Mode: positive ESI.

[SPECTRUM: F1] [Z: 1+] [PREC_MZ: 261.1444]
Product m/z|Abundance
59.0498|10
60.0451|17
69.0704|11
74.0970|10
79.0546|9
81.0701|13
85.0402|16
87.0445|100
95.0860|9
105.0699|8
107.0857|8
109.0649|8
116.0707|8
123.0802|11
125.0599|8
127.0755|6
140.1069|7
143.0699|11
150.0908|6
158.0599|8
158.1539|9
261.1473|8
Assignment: Ion formula probably C11H21N2O5+. This spectrum alone may not be enough to confirm it. Confidence 0.64. It comes off at 1.5 min.
Peaks: 59.0498 = C3H7O+; 60.0451 = C2H6NO+; 69.0704 = C5H9+; 74.0970 = C4H12N+; 79.0546 = C6H7+; 81.0701 = C6H9+; 85.0402 = C3H5N2O+; 87.0445 = C4H7O2+; 95.0860 = C7H11+; 105.0699 = C8H9+; 107.0857 = C8H11+; 109.0649 = C7H9O+; 116.0707 = C5H10NO2+; 123.0802 = C8H11O+; 125.0599 = C7H9O2+; 127.0755 = C7H11O2+; 140.1069 = C8H14NO+; 143.0699 = C7H11O3+; 150.0908 = C9H12NO+; 158.0599 = C10H8NO+; 158.1539 = C9H20NO+; 261.1473 = C11H21N2O5+ precursor

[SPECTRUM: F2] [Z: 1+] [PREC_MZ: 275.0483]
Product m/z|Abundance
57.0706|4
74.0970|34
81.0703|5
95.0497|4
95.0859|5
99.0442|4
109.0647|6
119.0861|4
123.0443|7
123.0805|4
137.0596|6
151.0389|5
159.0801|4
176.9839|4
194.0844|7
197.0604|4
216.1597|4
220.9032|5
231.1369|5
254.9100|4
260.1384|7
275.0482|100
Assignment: By mass alone: 159.0801 C11H11O+, 123.0443 C7H7O2+, 109.0647 C7H9O+, 95.0497 C6H7O+. No formula scored well. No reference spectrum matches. It comes off at 1.5 min.

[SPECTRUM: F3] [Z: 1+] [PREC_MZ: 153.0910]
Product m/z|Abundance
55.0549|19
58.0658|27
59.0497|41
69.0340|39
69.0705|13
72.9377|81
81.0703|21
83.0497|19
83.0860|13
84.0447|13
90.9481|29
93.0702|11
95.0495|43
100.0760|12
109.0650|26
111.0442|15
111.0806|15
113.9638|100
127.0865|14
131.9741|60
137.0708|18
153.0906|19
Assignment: Likely formula C9H12O2 ([M+H]+, ion C9H13O2+). Some main peaks are unassigned, so the spectrum may be mixed. It comes off at 1.4 min.

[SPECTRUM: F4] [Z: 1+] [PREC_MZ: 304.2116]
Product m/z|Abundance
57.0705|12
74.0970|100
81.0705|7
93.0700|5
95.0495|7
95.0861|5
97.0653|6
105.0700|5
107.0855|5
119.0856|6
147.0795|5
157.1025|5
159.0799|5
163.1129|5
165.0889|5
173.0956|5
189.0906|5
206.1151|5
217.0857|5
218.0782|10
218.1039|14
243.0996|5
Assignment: Ion formula probably C15H30NO5+. Confidence 0.58. It comes off at 1.5 min.
Peaks: 57.0705 = C4H9+; 74.0970 = C4H12N+; 81.0705 = C6H9+; 93.0700 = C7H9+; 95.0495 = C6H7O+; 95.0861 = C7H11+; 97.0653 = C6H9O+; 105.0700 = C8H9+; 107.0855 = C8H11+; 119.0856 = C9H11+; 159.0799 = C11H11O+; 163.1129 = C11H15O+; 173.0956 = C12H13O+

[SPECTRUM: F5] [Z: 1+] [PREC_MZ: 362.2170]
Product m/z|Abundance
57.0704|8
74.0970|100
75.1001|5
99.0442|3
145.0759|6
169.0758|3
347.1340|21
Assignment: Ion formula probably C17H32NO7+. Another ion of the same compound would help confirm this. Confidence 0.63. It comes off at 1.5 min.
Peaks: 57.0704 = C4H9+; 74.0970 = C4H12N+

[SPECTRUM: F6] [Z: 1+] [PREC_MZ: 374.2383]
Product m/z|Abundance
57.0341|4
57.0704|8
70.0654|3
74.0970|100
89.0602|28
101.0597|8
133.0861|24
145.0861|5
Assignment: The ion is C15H36NO9+. Likely class: Glycerolipids. A better scan would help confirm this. Confidence 0.98. It comes off at 1.5 min.
Peaks: 57.0341 = C3H5O+; 57.0704 = C4H9+; 89.0602 = C4H9O2+; 101.0597 = C5H9O2+

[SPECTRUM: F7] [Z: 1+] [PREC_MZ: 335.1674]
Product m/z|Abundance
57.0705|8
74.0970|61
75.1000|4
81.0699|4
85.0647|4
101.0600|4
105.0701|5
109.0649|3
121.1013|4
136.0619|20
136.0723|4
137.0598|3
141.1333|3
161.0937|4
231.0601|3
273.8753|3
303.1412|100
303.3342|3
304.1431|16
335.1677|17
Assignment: Mass differences fit CH4O to 303.1412. No formula scored well. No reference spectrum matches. It comes off at 1.4 min.

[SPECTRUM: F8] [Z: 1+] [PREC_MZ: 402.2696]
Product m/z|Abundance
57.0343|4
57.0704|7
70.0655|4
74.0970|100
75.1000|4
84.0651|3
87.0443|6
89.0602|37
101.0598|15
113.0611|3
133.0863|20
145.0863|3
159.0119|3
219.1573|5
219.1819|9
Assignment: The ion is C17H40NO9+. Likely class: Organooxygen compounds. A better scan would help confirm this. Confidence 0.95. It comes off at 1.4 min.
Peaks: 57.0704 = C4H9+; 87.0443 = C4H7O2+; 89.0602 = C4H9O2+; 101.0598 = C5H9O2+

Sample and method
Source given for the study: environmental samples
MS platform: Q Exactive HF
Preparation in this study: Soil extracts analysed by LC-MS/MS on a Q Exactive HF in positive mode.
Setting: forest
Material: forest soil
Method: positive mode LC-MS/MS, Q Exactive HF
Data set: Tuebingen Forest Soil Meta-Metabolome
